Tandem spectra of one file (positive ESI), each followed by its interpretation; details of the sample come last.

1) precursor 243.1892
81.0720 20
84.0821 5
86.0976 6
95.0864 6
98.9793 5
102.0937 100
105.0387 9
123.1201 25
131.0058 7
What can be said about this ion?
Low-mass fragments fit 95.0864 C7H11+, 86.0976 C5H12N+, 84.0821 C5H10N+. Formula: undetermined. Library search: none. RT = 1.8 min

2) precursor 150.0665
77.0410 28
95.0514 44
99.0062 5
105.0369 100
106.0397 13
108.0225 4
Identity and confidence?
C7H8N3O+; most likely C7H7N3O as [M+H]+. No structure assigned. Some main peaks are unassigned, so the spectrum may be mixed. RT = 2.0 min

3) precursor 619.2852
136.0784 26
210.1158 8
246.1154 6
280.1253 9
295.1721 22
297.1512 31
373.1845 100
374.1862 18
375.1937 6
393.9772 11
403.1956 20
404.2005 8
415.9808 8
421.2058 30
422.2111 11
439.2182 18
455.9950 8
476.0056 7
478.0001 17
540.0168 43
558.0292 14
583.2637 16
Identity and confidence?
Mass differences fit 2 H2O to 583.2637, C6H12O6 to 439.2182. Formula: undetermined. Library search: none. RT = 1.7 min

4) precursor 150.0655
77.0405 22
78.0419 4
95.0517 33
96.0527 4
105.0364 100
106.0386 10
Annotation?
Tentative composition C7H8N3O+. A better scan would help confirm this. Some main peaks are unassigned, so the spectrum may be mixed. RT = 1.4 min

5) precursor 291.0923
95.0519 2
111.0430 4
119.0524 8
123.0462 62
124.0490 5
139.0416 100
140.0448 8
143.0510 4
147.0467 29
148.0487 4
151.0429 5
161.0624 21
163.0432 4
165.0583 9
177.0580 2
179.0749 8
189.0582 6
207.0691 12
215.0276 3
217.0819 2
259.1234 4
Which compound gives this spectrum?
Tentative composition C12H16N2NaO5+. Another ion of the same compound would help confirm this. Some main peaks are unassigned, so the spectrum may be mixed. RT = 1.6 min

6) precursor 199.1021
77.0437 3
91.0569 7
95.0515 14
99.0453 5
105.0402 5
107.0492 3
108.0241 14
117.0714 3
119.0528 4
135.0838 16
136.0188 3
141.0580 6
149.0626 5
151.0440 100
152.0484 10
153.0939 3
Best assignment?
Probably not a sample metabolite as such: calcium adduct ion, CaC9H19O2+. RT = 2.3 min

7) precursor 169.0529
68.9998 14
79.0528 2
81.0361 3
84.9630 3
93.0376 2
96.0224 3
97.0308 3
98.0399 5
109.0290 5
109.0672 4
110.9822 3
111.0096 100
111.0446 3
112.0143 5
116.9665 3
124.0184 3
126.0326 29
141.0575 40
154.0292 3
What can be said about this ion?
Mass differences fit CO to 141.0575. Tentative formulas, best first: C6H6FN4O+, score 0.16. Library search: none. RT = 1.7 min

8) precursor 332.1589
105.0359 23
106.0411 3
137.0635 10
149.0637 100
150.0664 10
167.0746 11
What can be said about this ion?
Tentative composition C16H27ClNO4+. The call may need more than this one scan. Some main peaks are unassigned, so the spectrum may be mixed. RT = 2.3 min

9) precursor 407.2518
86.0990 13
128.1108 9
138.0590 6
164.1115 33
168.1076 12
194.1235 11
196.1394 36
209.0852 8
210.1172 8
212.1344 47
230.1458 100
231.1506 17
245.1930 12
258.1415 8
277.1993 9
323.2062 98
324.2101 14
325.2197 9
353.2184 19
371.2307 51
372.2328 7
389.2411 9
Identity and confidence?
Mass differences fit 2 H2O to 371.2307, 3 H2O to 353.2184. Formula: undetermined. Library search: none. RT = 2.4 min

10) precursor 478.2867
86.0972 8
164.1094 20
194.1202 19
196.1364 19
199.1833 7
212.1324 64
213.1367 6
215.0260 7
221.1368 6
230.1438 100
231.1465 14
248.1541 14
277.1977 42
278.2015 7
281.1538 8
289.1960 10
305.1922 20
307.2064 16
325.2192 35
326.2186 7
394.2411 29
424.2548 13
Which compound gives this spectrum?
Mass differences fit 3 H2O to 424.2548. Low-mass fragments fit 86.0972 C5H12N+. Formula: undetermined. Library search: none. RT = 1.7 min

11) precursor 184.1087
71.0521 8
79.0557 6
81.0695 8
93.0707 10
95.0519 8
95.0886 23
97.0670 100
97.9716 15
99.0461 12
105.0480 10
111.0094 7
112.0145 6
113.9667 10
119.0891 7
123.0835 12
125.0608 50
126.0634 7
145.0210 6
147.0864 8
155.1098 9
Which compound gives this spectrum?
Low-mass fragments fit 99.0461 C5H7O2+, 93.0707 C7H9+, 79.0557 C6H7+. Formula: undetermined. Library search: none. RT = 1.6 min

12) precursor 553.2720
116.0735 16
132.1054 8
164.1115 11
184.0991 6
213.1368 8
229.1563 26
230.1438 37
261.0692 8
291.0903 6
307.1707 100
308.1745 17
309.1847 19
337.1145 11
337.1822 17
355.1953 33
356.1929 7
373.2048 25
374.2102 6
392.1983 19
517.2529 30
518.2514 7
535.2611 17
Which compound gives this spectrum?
Mass differences fit H2O to 535.2611, 2 H2O to 517.2529, C6H12O6 to 373.2048. Formula: undetermined. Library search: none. RT = 1.6 min

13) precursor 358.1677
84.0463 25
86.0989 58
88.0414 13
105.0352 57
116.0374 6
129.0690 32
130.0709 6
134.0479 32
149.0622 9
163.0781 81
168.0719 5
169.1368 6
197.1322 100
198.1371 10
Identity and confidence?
Low-mass fragments fit 88.0414 C3H6NO2+, 84.0463 C4H6NO+. Formula: undetermined. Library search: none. RT = 1.5 min

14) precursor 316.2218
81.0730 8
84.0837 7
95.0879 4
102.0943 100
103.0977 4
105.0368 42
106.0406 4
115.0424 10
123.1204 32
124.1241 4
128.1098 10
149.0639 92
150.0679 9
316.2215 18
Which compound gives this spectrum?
Tentative composition C15H30N3O4+. The call may need more than this one scan. Some main peaks are unassigned, so the spectrum may be mixed. RT = 2.3 min

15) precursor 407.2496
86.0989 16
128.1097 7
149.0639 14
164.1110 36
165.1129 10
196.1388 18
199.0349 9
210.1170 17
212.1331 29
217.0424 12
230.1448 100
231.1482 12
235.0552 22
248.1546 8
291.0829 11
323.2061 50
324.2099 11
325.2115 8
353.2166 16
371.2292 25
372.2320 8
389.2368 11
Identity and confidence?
Mass differences fit H2O to 389.2368, 2 H2O to 371.2292, 3 H2O to 353.2166. Formula: undetermined. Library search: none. RT = 2.0 min

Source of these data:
Source: Homo sapiens
MS platform: maXis
Preparation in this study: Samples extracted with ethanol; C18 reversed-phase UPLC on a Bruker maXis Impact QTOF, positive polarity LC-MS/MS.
Material: feces
Method: C18 RP-UPLC maXis Impact positive mode
Clinical group: healthy late preterm infant
